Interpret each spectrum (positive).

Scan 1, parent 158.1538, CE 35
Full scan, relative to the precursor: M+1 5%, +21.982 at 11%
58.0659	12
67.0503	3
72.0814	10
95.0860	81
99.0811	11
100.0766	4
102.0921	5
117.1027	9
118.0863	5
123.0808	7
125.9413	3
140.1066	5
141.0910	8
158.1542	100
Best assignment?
C9H20NO+; most likely C9H19NO as [M+H]+. No structure assigned. Estimated probability 0.73. Retention 767 s.
Peak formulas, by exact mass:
  58.0659 C3H8N+
  72.0814 C4H10N+
  95.0860 C7H11+
  99.0811 C6H11O+
  100.0766 C5H10NO+
  102.0921 C5H12NO+
  158.1542 C9H20NO+ precursor

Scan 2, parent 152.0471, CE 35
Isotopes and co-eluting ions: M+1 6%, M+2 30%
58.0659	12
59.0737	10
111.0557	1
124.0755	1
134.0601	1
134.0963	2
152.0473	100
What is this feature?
[M+K]+ of C6H11NO; best candidate, uncertain: Caprolactam, OC1=NCCCCC1. Another ion of the same compound would help confirm this. Estimated probability 0.52. Retention 769 s.
Peak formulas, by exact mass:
  58.0659 C3H8N+
  152.0473 C6H11KNO+ precursor

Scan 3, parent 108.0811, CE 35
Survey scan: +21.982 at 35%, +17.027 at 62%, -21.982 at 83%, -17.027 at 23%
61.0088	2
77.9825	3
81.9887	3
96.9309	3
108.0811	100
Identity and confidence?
Ion formula probably C7H10N+. Retention 771 s.

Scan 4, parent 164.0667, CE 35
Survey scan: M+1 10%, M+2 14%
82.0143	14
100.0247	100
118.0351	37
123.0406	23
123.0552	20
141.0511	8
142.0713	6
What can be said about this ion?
Likely magnesium adduct ion: MgC6H10N3O+. Estimated probability 0.56. Retention 773 s.

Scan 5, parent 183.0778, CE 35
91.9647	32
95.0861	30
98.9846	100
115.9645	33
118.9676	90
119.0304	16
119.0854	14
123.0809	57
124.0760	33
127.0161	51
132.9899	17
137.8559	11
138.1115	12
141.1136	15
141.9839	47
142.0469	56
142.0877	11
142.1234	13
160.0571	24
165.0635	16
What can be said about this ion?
Tentatively Triethyl phosphate, CCOP(=O)(OCC)OCC or a related isomer (C6H15O4P, [M+H]+). Some main peaks are unassigned, so the spectrum may be mixed. The spectrum may be mixed. Retention 779 s.

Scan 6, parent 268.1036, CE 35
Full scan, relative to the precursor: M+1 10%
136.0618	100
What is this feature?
Composition C10H14N5O4+; not identified further. This scan alone may not settle the call. Estimated probability 0.94. Retention 781 s.
Structure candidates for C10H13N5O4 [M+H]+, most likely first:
  Adenosine, Nc1ncnc2c1ncn2C1OC(CO)C(O)C1O (0.12)
  2-(hydroxymethyl)-5-(2-imino-1H-purin-9-yl)oxolane-3,4-diol, N=c1nc2c(c[nH]1)ncn2C1OC(CO)C(O)C1O (0.04)
  2-(hydroxymethyl)-5-(6-imino-7H-purin-1-yl)oxolane-3,4-diol, N=c1c2[nH]cnc2ncn1C1OC(CO)C(O)C1O (0.03)
  not listed (0.81)

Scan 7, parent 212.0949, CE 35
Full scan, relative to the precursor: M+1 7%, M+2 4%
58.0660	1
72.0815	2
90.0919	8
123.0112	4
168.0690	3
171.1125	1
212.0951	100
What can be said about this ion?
Composition C7H18NO4S+; not identified further. Likely class: Organic sulfonic acids and derivatives. Estimated probability 1.00. Retention 787 s.
Peak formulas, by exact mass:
  58.0660 C3H8N+
  72.0815 C4H10N+
  90.0919 C4H12NO+
  123.0112 C3H7O3S+
  168.0690 C5H14NO3S+
  212.0951 C7H18NO4S+ precursor
Structure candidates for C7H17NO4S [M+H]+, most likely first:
  C[N+](C)(CCO)CCCS(=O)(=O)[O-] (0.30)
  not listed (0.70)

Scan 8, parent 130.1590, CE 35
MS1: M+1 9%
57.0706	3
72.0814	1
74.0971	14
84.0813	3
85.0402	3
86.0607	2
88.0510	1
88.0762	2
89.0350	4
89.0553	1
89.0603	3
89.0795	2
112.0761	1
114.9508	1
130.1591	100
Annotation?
Composition C8H20N+; not identified further. Retention 793 s.

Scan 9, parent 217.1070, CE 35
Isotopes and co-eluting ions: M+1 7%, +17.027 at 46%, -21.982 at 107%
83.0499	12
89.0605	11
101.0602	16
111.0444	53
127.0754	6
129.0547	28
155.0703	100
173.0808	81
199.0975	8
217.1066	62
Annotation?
[M+H]+ of C10H16O5; best candidate, uncertain: Lactone G (AA-DEG), O=C1CCCCC(=O)OCCOCCO1. Estimated probability 0.62. Retention 797 s.
Peak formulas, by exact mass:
  83.0499 C5H7O+
  89.0605 C4H9O2+
  101.0602 C5H9O2+
  111.0444 C6H7O2+
  127.0754 C7H11O2+
  129.0547 C6H9O3+
  155.0703 C8H11O3+
  173.0808 C8H13O4+
  199.0975 C10H15O4+
  217.1066 C10H17O5+ precursor
Structure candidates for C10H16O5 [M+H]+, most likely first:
  Lactone G (AA-DEG), O=C1CCCCC(=O)OCCOCCO1 (0.62)
  not listed (0.38)

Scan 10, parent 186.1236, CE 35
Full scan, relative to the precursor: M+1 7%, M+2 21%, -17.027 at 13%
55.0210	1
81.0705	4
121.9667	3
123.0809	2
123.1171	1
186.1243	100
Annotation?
Small ions: 123.1171 C9H15+, 81.0705 C6H9+. Retention 801 s.

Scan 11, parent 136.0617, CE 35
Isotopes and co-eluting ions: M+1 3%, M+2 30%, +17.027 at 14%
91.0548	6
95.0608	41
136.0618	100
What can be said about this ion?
Small ions: 95.0608 C5H7N2+, 91.0548 C7H7+. Retention 805 s.

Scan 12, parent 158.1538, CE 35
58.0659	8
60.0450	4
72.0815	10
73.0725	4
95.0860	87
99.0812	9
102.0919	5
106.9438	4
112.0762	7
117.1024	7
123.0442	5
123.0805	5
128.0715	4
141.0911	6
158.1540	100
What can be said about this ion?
C9H20NO+; most likely C9H19NO as [M+H]+. No structure assigned. Estimated probability 0.72. The spectrum may be mixed. Retention 811 s.
Peak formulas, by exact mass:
  58.0659 C3H8N+
  60.0450 C2H6NO+
  72.0815 C4H10N+
  95.0860 C7H11+
  99.0812 C6H11O+
  102.0919 C5H12NO+
  158.1540 C9H20NO+ precursor

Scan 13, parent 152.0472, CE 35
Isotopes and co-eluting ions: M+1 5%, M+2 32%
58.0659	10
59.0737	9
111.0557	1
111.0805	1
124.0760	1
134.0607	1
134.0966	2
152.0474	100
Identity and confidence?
[M+K]+ of C6H11NO; best candidate, uncertain: Caprolactam, OC1=NCCCCC1. Another ion of the same compound would help confirm this. Estimated probability 0.56. Retention 813 s.
Peak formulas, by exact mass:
  58.0659 C3H8N+
  152.0474 C6H11KNO+ precursor

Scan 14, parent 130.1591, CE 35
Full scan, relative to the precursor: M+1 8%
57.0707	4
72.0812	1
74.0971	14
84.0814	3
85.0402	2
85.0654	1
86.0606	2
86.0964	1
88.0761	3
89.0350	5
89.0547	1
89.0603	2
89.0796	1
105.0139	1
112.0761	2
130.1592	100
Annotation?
Composition C8H20N+; not identified further. Retention 815 s.

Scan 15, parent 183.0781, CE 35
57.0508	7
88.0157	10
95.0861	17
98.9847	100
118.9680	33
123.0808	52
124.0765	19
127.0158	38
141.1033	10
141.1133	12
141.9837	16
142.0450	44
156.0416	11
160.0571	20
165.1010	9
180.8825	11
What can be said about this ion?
Tentatively Triethyl phosphate, CCOP(=O)(OCC)OCC or a related isomer (C6H15O4P, [M+H]+). Some main peaks are unassigned, so the spectrum may be mixed. The spectrum may be mixed. Retention 815 s.

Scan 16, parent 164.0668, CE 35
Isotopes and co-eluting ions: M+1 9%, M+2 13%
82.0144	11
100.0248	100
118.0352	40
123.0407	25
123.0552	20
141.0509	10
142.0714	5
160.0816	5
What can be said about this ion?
Likely magnesium adduct ion: MgC6H10N3O+. Estimated probability 0.56. Retention 817 s.

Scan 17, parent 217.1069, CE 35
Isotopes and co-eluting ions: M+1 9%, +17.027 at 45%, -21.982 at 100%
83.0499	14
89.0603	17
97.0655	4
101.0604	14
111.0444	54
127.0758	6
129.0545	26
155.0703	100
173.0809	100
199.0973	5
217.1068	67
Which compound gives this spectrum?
[M+H]+ of C10H16O5; best candidate, uncertain: Lactone G (AA-DEG), O=C1CCCCC(=O)OCCOCCO1. Estimated probability 0.62. Retention 819 s.
Peak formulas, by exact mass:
  83.0499 C5H7O+
  89.0603 C4H9O2+
  97.0655 C6H9O+
  101.0604 C5H9O2+
  111.0444 C6H7O2+
  127.0758 C7H11O2+
  129.0545 C6H9O3+
  155.0703 C8H11O3+
  173.0809 C8H13O4+
  199.0973 C10H15O4+
  217.1068 C10H17O5+ precursor
Structure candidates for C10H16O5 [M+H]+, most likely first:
  Lactone G (AA-DEG), O=C1CCCCC(=O)OCCOCCO1 (0.62)
  not listed (0.38)

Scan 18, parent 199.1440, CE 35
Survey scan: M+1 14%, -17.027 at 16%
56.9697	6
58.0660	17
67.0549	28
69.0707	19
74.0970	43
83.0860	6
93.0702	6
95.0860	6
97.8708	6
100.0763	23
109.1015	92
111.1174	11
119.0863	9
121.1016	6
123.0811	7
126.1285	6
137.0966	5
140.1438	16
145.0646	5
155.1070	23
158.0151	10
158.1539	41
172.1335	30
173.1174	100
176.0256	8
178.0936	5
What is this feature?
Composition C10H19N2O2+; not identified further. Estimated probability 0.96. Retention 821 s.
Peak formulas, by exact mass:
  58.0660 C3H8N+
  67.0549 C5H7+
  69.0707 C5H9+
  74.0970 C4H12N+
  83.0860 C6H11+
  93.0702 C7H9+
  95.0860 C7H11+
  100.0763 C5H10NO+
  109.1015 C8H13+
  111.1174 C8H15+
  119.0863 C9H11+
  121.1016 C9H13+
  123.0811 C8H11O+
  126.1285 C8H16N+
  137.0966 C9H13O+
  140.1438 C9H18N+
  155.1070 C9H15O2+
  172.1335 C9H18NO2+

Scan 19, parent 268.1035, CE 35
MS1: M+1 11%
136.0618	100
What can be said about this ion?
Ion formula probably C10H14N5O4+. This scan alone may not settle the call. Estimated probability 0.86. Retention 825 s.
Structure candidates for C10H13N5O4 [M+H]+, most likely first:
  Adenosine, Nc1ncnc2c1ncn2C1OC(CO)C(O)C1O (0.12)
  2-(hydroxymethyl)-5-(2-imino-1H-purin-9-yl)oxolane-3,4-diol, N=c1nc2c(c[nH]1)ncn2C1OC(CO)C(O)C1O (0.03)
  not listed (0.85)

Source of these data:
Run details: a blank or control run
MassIVE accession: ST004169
